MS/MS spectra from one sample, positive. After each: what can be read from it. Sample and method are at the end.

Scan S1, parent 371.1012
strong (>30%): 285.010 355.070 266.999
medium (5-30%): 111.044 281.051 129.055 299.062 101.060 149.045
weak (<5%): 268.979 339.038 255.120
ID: Small ions: 129.055 C6H9O3+, 111.044 C6H7O2+, 101.060 C5H9O2+. RT 12.1 min.

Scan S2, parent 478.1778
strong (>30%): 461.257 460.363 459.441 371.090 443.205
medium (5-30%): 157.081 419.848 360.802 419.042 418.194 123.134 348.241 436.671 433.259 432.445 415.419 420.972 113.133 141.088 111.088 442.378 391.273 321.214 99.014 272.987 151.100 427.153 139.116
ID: Small ions: 113.133 C8H17+. RT 12.2 min.

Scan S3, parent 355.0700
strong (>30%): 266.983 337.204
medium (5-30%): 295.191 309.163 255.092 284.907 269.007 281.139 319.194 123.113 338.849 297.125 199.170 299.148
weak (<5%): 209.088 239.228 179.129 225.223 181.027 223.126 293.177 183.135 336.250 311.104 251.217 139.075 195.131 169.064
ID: Reads as siloxane background ion. A better scan would help confirm this. RT 14.3 min.

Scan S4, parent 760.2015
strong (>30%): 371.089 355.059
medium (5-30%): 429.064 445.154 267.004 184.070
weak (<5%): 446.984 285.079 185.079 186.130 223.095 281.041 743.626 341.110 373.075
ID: Reads as siloxane background ion. A better scan would help confirm this. RT 18.1 min.

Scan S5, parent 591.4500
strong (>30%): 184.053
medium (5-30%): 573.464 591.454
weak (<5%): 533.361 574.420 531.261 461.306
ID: Formula candidates: C38H59N2O3+, score 0.31. RT 9.7 min.

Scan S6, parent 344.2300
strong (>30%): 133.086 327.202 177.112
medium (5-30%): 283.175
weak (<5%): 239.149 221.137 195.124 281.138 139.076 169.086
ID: Small ions: 133.086 C6H13O3+. Possible markers: 133.086 (polyethylene glycol unit). RT 2.5 min.

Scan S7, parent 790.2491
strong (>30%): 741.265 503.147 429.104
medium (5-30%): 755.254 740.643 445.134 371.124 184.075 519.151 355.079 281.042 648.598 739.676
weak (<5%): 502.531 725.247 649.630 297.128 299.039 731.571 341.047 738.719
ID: Reads as siloxane background ion. A better scan would help confirm this. RT 17.3 min.

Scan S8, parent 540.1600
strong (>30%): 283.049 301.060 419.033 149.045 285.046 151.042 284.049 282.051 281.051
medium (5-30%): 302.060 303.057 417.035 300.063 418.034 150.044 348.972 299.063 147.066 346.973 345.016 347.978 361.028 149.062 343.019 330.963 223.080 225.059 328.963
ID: Unassigned. RT 18.8 min.

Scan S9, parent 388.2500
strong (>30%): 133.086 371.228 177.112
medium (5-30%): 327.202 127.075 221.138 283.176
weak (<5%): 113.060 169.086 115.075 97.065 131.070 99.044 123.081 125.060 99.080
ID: Small ions: 133.086 C6H13O3+, 127.075 C7H11O2+. Possible markers: 133.086 (polyethylene glycol unit). RT 2.4 min.

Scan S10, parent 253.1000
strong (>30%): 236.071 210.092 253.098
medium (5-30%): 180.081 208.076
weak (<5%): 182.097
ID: Tentatively Oxcarbazepine, NC(=O)N1c2ccccc2CC(=O)c2ccccc21 (C15H12N2O2, [M+H]+). RT 2.7 min.
Fragment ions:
  m/z 180.081 C13H10N+ (loss of C2H3NO2)
  m/z 182.097 C13H12N+ (loss of C2HNO2)
  m/z 208.076 C14H10NO+ (loss of CH3NO)
  m/z 210.092 C14H12NO+ (loss of HNCO)
  m/z 236.071 C15H10NO2+ (loss of NH3)
  m/z 253.098 C15H13N2O2+ (precursor)
Candidates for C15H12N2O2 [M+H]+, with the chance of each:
  Oxcarbazepine, NC(=O)N1c2ccccc2CC(=O)c2ccccc21 (0.63)
  Carbamazepine-10,11-epoxide, NC(=O)N1c2ccccc2C2OC2c2ccccc21 (0.06)
  2-Hydroxycarbamazepine, NC(=O)N1c2ccccc2C=Cc2cc(O)ccc21 (0.05)
  not listed (0.26)

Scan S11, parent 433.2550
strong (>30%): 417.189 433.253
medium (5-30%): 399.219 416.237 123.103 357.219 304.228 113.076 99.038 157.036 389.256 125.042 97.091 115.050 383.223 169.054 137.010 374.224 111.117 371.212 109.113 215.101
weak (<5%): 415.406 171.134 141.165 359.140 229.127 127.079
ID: Small ions: 115.050 C4H7N2O2+, 111.117 C8H15+. RT 0.7 min.

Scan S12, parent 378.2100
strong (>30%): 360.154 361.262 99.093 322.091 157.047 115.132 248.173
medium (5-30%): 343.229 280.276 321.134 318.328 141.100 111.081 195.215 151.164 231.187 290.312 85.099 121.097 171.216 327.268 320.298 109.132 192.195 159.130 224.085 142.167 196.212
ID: Small ions: 121.097 C4H13N2O2+, 111.081 C7H11O+. RT 7.7 min.

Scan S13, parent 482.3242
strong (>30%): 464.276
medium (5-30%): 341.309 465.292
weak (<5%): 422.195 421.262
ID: Tentative composition C23H49NO7P+. Some main peaks are unassigned, so the spectrum may be mixed. RT 9.6 min.

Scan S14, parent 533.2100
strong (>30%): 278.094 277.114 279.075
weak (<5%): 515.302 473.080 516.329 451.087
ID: Formula candidates: C24H34N2NaO10+, score 0.33. RT 2.8 min.

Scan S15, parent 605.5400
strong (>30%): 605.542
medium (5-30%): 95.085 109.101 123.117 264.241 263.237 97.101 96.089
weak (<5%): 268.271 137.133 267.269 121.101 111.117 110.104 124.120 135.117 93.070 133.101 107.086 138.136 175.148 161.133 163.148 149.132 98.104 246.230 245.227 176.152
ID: Small ions: 163.148 C12H19+, 161.133 C12H17+, 149.132 C11H17+, 137.133 C10H17+, 135.117 C10H15+, 133.101 C10H13+, 123.117 C9H15+, 121.101 C9H13+, 111.117 C8H15+, 109.101 C8H13+, 107.086 C8H11+, 97.101 C7H13+, 95.085 C7H11+, 93.070 C7H9+. RT 17.4 min.

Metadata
Sample origin: Homo sapiens
Instrument: LTQ Velos ETD
Method: LC-MS/MS lipidomics, positive mode
Material: blood plasma
Clinical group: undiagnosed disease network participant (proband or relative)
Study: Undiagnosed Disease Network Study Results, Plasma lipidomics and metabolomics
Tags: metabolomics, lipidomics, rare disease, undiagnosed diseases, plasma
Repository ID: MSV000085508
